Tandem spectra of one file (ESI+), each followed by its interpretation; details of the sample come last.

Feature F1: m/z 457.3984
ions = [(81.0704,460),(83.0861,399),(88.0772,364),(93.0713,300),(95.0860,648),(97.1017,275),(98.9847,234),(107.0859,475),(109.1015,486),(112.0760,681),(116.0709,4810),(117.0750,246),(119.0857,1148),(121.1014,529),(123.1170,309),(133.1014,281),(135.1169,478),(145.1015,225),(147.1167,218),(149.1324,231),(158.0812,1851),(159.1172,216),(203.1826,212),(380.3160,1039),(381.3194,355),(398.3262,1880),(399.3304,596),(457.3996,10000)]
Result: Ion formula probably C26H53N2O4+. Estimated probability 0.82. RT = 307 s.
Peak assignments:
  81.0704 C6H9+
  83.0861 C6H11+
  95.0860 C7H11+
  97.1017 C7H13+
  107.0859 C8H11+
  109.1015 C8H13+
  112.0760 C6H10NO+
  116.0709 C5H10NO2+
  119.0857 C9H11+
  123.1170 C9H15+
  133.1014 C10H13+
  135.1169 C10H15+
  145.1015 C11H13+
  147.1167 C11H15+
  149.1324 C11H17+
  158.0812 C7H12NO3+
  159.1172 C12H15+
  380.3160 C23H42NO3+
  398.3262 C23H44NO4+
  457.3996 C26H53N2O4+ precursor

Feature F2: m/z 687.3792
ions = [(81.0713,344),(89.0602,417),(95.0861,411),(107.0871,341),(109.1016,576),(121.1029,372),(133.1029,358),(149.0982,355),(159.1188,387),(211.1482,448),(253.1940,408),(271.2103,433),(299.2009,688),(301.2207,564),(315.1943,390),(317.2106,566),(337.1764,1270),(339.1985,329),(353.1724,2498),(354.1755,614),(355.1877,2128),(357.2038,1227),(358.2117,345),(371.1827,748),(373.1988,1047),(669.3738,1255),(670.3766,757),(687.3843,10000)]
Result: Low-mass fragments fit 109.1016 C8H13+, 95.0861 C7H11+, 89.0602 C4H9O2+. Commonly read as 89.0602 (polyethylene glycol unit), though other structures fit. RT = 308 s

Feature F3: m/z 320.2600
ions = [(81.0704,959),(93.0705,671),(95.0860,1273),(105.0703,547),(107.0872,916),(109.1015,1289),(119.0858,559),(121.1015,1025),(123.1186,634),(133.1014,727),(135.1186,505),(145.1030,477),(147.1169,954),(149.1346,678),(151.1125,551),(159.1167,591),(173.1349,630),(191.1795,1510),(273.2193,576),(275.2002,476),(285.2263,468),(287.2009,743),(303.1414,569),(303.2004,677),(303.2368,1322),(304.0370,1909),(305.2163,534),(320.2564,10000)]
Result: Low-mass fragments fit 159.1167 C12H15+, 151.1125 C10H15O+, 147.1169 C11H15+, 133.1014 C10H13+, 119.0858 C9H11+, 109.1015 C8H13+, 105.0703 C8H9+, 95.0860 C7H11+, 93.0705 C7H9+, 81.0704 C6H9+. RT = 308 s

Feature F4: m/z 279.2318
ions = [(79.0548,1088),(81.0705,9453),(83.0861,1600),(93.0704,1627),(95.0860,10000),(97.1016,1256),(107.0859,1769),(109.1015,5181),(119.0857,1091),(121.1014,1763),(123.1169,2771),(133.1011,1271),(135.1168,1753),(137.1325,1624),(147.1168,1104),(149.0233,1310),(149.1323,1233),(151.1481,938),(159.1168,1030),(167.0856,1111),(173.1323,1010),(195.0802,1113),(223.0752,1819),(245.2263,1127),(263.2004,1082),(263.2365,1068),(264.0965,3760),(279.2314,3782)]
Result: Probably FA 18:3, C18H30O2, as [M+H]+. Estimated probability 0.80. RT = 309 s.
Peak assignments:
  79.0548 C6H7+
  81.0705 C6H9+
  83.0861 C6H11+
  93.0704 C7H9+
  95.0860 C7H11+
  97.1016 C7H13+
  107.0859 C8H11+
  109.1015 C8H13+
  119.0857 C9H11+
  123.1169 C9H15+
  133.1011 C10H13+
  135.1168 C10H15+
  137.1325 C10H17+
  147.1168 C11H15+
  149.1323 C11H17+
  151.1481 C11H19+
  263.2004 C17H27O2+
  279.2314 C18H31O2+ precursor

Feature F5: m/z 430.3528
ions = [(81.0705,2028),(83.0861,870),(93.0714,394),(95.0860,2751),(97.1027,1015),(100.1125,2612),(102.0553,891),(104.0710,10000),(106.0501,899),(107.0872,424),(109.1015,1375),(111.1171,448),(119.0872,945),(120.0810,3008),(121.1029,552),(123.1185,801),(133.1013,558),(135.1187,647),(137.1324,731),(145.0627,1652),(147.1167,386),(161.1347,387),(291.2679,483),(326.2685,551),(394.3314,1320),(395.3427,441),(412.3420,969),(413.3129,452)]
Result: Ion C24H48NO5+, likely [M+H]+ of C24H47NO5; structure open. Estimated probability 0.82. RT = 309 s.
Peak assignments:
  81.0705 C6H9+
  83.0861 C6H11+
  95.0860 C7H11+
  100.1125 C6H14N+
  102.0553 C4H8NO2+
  104.0710 C4H10NO2+
  106.0501 C3H8NO3+
  109.1015 C8H13+
  111.1171 C8H15+
  120.0810 C8H10N+
  133.1013 C10H13+
  137.1324 C10H17+
  326.2685 C19H36NO3+
  394.3314 C24H44NO3+
  412.3420 C24H46NO4+

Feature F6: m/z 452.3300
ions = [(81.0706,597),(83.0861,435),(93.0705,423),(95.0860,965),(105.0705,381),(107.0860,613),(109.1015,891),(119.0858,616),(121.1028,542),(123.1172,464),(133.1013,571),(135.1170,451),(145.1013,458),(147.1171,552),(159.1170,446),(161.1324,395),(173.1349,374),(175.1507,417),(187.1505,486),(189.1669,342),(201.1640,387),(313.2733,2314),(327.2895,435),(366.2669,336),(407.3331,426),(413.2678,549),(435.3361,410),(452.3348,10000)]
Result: Low-mass fragments fit 161.1324 C12H17+, 159.1170 C12H15+, 147.1171 C11H15+, 145.1013 C11H13+, 135.1170 C10H15+, 133.1013 C10H13+, 123.1172 C9H15+, 119.0858 C9H11+, 109.1015 C8H13+, 107.0860 C8H11+, 105.0705 C8H9+, 95.0860 C7H11+, 93.0705 C7H9+, 83.0861 C6H11+, 81.0706 C6H9+. RT = 309 s

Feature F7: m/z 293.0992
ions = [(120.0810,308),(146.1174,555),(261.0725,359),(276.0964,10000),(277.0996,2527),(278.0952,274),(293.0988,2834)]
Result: Ranked ion formulas (unconfirmed): C19H17OS+ (score 0.20, explains 59%). RT = 310 s

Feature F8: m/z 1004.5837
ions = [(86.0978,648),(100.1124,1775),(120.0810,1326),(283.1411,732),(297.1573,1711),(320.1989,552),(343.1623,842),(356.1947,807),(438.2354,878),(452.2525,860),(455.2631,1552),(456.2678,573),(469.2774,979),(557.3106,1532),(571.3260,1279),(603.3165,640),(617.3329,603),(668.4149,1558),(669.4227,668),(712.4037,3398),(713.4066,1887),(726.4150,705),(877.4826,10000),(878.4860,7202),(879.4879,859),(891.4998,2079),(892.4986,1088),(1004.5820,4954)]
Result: Low-mass fragments fit 120.0810 C8H10N+, 100.1124 C6H14N+. RT = 310 s

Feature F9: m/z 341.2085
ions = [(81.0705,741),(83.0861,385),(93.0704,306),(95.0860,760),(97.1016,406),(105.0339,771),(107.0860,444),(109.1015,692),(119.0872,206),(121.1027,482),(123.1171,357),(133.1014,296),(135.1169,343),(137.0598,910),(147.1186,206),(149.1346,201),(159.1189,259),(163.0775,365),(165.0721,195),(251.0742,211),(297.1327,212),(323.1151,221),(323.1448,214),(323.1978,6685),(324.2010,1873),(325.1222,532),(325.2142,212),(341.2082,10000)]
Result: Ion C20H30NaO3+, likely [M+Na]+ of C20H30O3; structure open. Estimated probability 0.78. RT = 310 s.
Peak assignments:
  81.0705 C6H9+
  83.0861 C6H11+
  93.0704 C7H9+
  95.0860 C7H11+
  97.1016 C7H13+
  105.0339 C7H5O+
  107.0860 C8H11+
  109.1015 C8H13+
  123.1171 C9H15+
  133.1014 C10H13+
  135.1169 C10H15+
  137.0598 C8H9O2+
  323.1978 C20H28NaO2+
  341.2082 C20H30NaO3+ precursor

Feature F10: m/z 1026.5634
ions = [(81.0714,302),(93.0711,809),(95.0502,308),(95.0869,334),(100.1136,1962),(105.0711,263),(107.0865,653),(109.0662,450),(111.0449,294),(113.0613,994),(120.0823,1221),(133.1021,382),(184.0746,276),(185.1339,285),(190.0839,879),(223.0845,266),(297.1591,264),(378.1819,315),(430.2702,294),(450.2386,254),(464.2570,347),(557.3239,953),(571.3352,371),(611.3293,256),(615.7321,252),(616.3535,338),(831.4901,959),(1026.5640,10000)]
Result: Low-mass fragments fit 133.1021 C10H13+, 111.0449 C6H7O2+, 107.0865 C8H11+, 105.0711 C8H9+, 95.0502 C6H7O+. RT = 311 s

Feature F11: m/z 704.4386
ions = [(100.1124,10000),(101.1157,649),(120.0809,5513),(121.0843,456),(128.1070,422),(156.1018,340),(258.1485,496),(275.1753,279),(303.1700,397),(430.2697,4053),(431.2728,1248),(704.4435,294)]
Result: Low-mass fragments fit 120.0809 C8H10N+, 100.1124 C6H14N+. Commonly read as 120.0809 (phenylalanine immonium), though other structures fit. RT = 312 s

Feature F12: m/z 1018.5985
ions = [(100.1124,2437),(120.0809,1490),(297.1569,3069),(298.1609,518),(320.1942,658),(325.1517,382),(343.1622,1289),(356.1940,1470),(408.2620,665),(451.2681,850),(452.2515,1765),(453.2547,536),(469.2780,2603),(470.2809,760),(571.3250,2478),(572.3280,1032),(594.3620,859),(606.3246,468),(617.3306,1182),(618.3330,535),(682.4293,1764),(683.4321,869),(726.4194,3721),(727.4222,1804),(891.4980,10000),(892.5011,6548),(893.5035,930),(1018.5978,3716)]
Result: Low-mass fragments fit 120.0809 C8H10N+, 100.1124 C6H14N+. RT = 313 s

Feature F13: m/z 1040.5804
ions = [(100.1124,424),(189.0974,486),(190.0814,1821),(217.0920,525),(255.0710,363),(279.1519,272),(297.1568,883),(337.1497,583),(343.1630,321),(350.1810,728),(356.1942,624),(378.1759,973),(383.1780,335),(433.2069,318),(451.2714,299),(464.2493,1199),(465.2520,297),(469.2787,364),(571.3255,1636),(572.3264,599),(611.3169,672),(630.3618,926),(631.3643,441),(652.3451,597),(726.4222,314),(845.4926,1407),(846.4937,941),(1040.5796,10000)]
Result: Low-mass fragments fit 100.1124 C6H14N+. RT = 313 s

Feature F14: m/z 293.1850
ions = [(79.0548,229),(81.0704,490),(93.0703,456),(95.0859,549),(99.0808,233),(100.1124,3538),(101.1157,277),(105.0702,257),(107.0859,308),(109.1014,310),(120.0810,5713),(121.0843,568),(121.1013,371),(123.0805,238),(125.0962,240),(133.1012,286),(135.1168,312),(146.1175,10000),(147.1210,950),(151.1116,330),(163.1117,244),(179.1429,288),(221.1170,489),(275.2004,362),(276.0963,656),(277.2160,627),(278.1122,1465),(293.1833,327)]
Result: Ion formula probably C16H25N2O3+. Estimated probability 0.62. RT = 313 s.
Peak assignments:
  81.0704 C6H9+
  93.0703 C7H9+
  95.0859 C7H11+
  100.1124 C6H14N+
  120.0810 C8H10N+
  146.1175 C7H16NO2+
  221.1170 C13H17O3+
  293.1833 C16H25N2O3+ precursor
Ranked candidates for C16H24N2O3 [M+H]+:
  COC(=O)C(CC(C)C)NC(=O)C(N)Cc1ccccc1 (39%)
  2-[[(2S)-2-amino-3-phenylpropanoyl]amino]heptanoic acid, CCCCCC(NC(=O)C(N)Cc1ccccc1)C(=O)O (7%)
  none of these (54%)

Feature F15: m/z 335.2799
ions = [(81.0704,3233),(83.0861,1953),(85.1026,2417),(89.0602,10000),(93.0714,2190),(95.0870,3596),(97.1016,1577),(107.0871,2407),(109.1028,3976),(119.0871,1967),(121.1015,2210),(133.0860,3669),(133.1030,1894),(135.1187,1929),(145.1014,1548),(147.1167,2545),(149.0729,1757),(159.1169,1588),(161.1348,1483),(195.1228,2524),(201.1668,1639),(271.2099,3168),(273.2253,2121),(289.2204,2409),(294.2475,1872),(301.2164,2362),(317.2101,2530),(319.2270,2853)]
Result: Ion formula probably C18H39O5+. This scan alone may not settle the call. RT = 314 s

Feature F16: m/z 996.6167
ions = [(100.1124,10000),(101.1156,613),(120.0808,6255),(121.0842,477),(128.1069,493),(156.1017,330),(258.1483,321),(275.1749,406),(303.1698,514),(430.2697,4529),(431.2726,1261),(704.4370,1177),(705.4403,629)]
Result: Low-mass fragments fit 120.0808 C8H10N+, 100.1124 C6H14N+. Commonly read as 120.0808 (phenylalanine immonium), though other structures fit. RT = 314 s

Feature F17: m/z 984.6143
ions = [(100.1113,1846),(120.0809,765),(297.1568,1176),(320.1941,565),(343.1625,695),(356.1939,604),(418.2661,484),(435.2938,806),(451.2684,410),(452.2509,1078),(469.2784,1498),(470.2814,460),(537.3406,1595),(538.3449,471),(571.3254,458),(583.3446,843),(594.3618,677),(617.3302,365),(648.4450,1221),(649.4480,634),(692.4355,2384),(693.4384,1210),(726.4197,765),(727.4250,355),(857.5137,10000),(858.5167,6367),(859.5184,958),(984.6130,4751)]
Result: Low-mass fragments fit 120.0809 C8H10N+, 100.1113 C6H14N+. RT = 314 s

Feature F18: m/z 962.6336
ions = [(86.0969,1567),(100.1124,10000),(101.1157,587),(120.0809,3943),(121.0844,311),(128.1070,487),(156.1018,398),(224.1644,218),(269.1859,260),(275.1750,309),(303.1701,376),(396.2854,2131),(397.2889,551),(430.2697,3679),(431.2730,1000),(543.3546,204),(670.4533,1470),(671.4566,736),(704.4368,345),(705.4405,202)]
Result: Low-mass fragments fit 120.0809 C8H10N+, 100.1124 C6H14N+, 86.0969 C5H12N+. Commonly read as 120.0809 (phenylalanine immonium), 86.0969 (leucine or isoleucine immonium), though other structures fit. RT = 315 s

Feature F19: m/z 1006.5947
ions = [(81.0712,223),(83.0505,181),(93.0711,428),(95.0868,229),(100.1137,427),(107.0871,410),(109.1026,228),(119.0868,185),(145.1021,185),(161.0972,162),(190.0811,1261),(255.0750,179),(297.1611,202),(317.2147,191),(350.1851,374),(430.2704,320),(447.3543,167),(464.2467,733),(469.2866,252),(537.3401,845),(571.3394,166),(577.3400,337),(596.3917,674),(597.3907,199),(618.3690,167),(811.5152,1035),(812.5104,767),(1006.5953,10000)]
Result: Low-mass fragments fit 145.1021 C11H13+, 119.0868 C9H11+. RT = 316 s

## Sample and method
Species named by the depositors: Homo sapiens
Acquired on: Q Exactive
Preparation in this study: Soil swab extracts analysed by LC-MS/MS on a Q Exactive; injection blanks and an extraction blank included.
Sample: time: 2 days since placement; treatment: corpse decomposition; material: soil beneath corpse left hip; health: pre rupture; setting: pine forest
Data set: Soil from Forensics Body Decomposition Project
Tags: Corpse, Swab, Decomposition
Accession: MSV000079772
